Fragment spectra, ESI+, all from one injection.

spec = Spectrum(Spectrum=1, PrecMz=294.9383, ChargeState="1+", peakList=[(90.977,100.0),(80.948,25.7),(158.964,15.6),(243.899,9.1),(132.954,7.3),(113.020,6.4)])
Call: Likely inorganic or metal-containing ion. Eluted at 486 s.

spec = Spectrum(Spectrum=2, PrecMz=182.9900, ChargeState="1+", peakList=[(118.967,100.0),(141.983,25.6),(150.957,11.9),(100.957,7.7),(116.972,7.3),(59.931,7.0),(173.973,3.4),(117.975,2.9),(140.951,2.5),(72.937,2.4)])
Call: Likely inorganic or metal-containing ion. Eluted at 486 s.

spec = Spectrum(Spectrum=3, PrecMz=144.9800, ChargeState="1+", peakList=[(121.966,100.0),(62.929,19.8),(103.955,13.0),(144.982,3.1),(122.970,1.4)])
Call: Likely inorganic or metal-containing ion. A better scan would help confirm this. Eluted at 489 s.

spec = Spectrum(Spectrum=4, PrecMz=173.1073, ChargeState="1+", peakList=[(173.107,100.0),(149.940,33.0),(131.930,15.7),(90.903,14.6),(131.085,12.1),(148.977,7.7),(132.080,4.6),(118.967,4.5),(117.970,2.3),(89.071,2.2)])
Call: Likely inorganic or metal-containing ion. Eluted at 490 s.

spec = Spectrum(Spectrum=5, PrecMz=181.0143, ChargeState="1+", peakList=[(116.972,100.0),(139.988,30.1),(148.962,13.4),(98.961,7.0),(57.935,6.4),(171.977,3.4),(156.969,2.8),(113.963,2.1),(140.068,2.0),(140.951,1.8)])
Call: Likely inorganic or metal-containing ion. Eluted at 490 s.

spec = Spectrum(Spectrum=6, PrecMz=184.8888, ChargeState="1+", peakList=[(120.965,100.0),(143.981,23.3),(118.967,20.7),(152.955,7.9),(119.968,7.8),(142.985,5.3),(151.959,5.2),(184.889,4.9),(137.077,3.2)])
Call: Likely inorganic or metal-containing ion. Eluted at 490 s.

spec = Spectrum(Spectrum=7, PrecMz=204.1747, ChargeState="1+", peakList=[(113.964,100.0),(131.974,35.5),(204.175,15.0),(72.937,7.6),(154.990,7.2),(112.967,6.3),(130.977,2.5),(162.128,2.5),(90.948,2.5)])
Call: Tentative composition C14H22N+. Another ion of the same compound would help confirm this. Much of the strong signal is not assigned to this ion. Eluted at 491 s.

spec = Spectrum(Spectrum=8, PrecMz=199.1805, ChargeState="1+", peakList=[(74.097,100.0,"C4H12N+"),(117.960,52.3),(100.076,37.9,"C5H10NO+ (loss of C6H13N)"),(199.180,31.1,"C11H23N2O+ precursor"),(83.086,11.2,"C6H11+"),(116.962,10.4),(90.977,10.2),(135.970,9.7),(72.045,7.8,"C3H6NO+"),(76.933,7.0)])
Call: C11H23N2O+; most likely C11H22N2O as [M+H]+. No structure assigned. Likely class: Organic carbonic acids and derivatives. Eluted at 491 s.
Chance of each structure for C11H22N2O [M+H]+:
  3-cyclohexyl-1,1-diethylurea, CCN(CC)C(=O)NC1CCCCC1 0.49
  not listed 0.51

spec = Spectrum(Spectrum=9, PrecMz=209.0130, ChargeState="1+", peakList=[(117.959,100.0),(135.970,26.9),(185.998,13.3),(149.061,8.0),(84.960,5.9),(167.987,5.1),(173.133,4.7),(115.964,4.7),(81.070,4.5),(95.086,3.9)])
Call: Likely inorganic or metal-containing ion. Eluted at 492 s.

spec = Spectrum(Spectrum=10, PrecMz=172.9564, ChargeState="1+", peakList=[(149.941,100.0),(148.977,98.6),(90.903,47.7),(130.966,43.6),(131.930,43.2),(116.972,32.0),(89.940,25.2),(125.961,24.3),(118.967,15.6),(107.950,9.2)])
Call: Likely inorganic or metal-containing ion. Eluted at 492 s.

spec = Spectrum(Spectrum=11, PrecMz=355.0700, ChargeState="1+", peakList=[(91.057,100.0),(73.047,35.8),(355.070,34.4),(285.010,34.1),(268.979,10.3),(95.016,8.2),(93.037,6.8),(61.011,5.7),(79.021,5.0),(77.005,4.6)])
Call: Likely siloxane background ion. Eluted at 493 s.

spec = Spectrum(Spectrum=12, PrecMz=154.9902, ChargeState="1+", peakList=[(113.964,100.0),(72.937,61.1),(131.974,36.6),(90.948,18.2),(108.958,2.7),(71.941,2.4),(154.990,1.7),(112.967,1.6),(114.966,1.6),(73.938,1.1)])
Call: Likely inorganic or metal-containing ion. Eluted at 495 s.

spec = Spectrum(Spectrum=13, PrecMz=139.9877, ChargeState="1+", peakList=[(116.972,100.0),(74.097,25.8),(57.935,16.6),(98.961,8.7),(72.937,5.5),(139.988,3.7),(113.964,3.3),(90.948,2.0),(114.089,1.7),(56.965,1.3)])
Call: Likely inorganic or metal-containing ion. A better scan would help confirm this. Eluted at 498 s.

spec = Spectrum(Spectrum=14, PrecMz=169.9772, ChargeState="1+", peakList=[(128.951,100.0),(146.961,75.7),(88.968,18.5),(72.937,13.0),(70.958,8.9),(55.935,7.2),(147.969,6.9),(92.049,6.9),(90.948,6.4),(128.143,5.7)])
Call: Likely inorganic or metal-containing ion. Eluted at 498 s.

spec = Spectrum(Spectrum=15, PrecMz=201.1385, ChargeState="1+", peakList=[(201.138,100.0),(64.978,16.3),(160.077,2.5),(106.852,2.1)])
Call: Composition C13H17N2+; not identified further. A better scan would help confirm this. Eluted at 498 s.

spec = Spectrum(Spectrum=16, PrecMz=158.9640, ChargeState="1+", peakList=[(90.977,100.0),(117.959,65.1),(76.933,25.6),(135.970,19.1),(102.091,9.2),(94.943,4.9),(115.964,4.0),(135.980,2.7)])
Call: Likely inorganic or metal-containing ion. Eluted at 499 s.

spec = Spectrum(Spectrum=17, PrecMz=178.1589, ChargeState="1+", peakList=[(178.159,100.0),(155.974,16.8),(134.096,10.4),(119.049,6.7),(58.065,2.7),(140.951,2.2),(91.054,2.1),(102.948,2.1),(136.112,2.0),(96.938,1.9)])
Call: Tentative composition C12H20N+. Eluted at 499 s.

spec = Spectrum(Spectrum=18, PrecMz=190.1589, ChargeState="1+", peakList=[(190.159,100.0,"C13H20N+ precursor"),(148.112,22.8,"C10H14N+ (loss of C3H6)"),(149.023,10.5),(174.127,2.3,"C12H16N+ (loss of CH4)"),(173.082,2.3),(135.062,1.6)])
Call: C13H20N+; most likely C13H19N as [M+H]+. No structure assigned. Eluted at 506 s.

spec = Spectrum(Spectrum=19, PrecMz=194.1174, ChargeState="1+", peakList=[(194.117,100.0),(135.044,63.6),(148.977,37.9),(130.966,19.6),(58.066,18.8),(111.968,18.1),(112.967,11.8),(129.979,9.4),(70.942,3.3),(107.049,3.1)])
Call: C11H16NO2+; most likely C11H16NO2 as [M]+. No structure assigned. Eluted at 507 s.

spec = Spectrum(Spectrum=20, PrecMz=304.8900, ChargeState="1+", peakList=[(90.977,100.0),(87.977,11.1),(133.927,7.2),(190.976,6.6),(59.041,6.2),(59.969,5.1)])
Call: Likely inorganic or metal-containing ion. Eluted at 508 s.

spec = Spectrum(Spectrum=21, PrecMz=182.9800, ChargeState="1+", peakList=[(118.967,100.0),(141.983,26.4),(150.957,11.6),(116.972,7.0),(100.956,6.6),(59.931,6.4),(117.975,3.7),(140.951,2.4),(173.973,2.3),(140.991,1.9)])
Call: Likely inorganic or metal-containing ion. Eluted at 511 s.

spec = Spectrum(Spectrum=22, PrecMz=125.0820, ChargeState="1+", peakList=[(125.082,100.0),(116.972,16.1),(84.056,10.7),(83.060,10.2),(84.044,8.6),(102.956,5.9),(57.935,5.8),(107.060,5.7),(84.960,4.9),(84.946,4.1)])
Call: No formula scored well. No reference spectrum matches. Eluted at 511 s.

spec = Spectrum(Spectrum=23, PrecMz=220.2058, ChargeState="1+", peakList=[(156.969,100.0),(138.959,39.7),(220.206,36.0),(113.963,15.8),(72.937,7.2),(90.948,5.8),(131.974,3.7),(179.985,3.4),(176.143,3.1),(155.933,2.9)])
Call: Likely inorganic or metal-containing ion. Eluted at 512 s.

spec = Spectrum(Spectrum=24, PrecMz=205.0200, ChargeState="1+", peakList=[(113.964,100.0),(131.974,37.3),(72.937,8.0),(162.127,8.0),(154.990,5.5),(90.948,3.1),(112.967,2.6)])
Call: Likely inorganic or metal-containing ion. Eluted at 515 s.

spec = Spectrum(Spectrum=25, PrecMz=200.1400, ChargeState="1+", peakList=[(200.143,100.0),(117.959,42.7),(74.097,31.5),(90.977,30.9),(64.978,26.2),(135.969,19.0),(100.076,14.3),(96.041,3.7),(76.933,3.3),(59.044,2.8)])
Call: No formula scored well. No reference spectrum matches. Eluted at 515 s.

spec = Spectrum(Spectrum=26, PrecMz=192.1745, ChargeState="1+", peakList=[(192.174,100.0,"C13H22N+ precursor"),(148.112,17.6,"C10H14N+ (loss of C3H8)"),(149.115,4.1),(174.128,3.1),(169.990,2.8),(148.977,1.2),(146.974,1.0),(133.064,0.8),(156.822,0.8),(121.089,0.8)])
Call: Composition C13H22N+; not identified further. A better scan would help confirm this. Eluted at 516 s.

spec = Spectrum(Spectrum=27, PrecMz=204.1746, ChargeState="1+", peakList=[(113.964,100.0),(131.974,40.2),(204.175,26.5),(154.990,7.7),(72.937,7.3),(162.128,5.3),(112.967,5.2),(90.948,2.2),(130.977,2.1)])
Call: Tentative composition C14H22N+. This spectrum alone may not be enough to confirm it. Much of the strong signal is not assigned to this ion. Eluted at 518 s.

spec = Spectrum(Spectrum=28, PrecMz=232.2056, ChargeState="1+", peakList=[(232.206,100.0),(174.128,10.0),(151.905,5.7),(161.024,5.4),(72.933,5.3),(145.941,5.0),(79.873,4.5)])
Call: Tentative composition C16H26N+. Eluted at 518 s.

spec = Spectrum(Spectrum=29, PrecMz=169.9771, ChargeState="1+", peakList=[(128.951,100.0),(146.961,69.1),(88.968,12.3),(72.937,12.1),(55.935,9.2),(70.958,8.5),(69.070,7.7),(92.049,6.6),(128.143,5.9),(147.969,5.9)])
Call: Likely inorganic or metal-containing ion. Eluted at 519 s.

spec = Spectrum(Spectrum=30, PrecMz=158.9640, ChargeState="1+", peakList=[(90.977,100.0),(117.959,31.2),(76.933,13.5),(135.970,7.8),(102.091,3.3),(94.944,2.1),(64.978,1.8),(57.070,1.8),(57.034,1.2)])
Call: Likely inorganic or metal-containing ion. Eluted at 519 s.

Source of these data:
Mass spectrometer: Q Exactive
Method: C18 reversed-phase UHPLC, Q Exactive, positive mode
Run type: blank
Study: SEED - Rat Cecum
MassIVE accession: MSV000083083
